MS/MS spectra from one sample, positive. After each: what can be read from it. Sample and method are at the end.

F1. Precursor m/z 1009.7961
59.0626 2% / 88.1138 2% / 663.4712 2% C41H63N2O5+ / 851.6711 2% C56H87N2O4+ / 851.7006 3% / 875.6929 2% / 924.7144 10% / 924.7437 3% C61H98NO5+ (loss of C4H7NO) / 927.7160 5% C59H95N2O6+ (loss of C6H10) / 949.7177 26% C62H95NO6+• / 950.6856 3% / 951.7297 27% C62H97NO6+• / 965.7063 1% / 1009.7989 100% C65H105N2O6+ (precursor)
Annotation: Tentative composition C65H105N2O6+. This ion alone may not settle the call. Confidence 0.59. It comes off at 9.9 min.

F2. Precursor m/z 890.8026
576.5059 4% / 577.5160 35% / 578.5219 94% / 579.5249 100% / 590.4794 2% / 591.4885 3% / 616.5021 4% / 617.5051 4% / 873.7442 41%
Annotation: Tentative composition C56H106NO6+. The selected precursor is its M+2 isotope peak. Confidence 0.75. It comes off at 9.9 min.

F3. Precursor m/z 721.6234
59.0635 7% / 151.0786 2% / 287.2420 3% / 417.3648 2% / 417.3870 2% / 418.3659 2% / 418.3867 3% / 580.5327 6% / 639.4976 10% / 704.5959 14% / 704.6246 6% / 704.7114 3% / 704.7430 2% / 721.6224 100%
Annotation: The ion is C47H81N2O3+. This ion alone may not settle the call. It comes off at 10.0 min.

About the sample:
Sample origin: Homo sapiens
Study design: Plasma from bariatric weight loss clinic patients with different glycemic status (normoglycemic, pre-diabetic, diabetic) and with or without neuropathy was profiled by untargeted metabolomics. The design allows comparing glycemic groups and neuropathy status.
Clinical group: normoglycemic
Neuropathy: present
Material: plasma
Method: reversed-phase LC-MS positive mode QTOF
Project: Metabolomics Workbench ST000743 - GNPS - Metabolomics of bariatric weight loss
Repository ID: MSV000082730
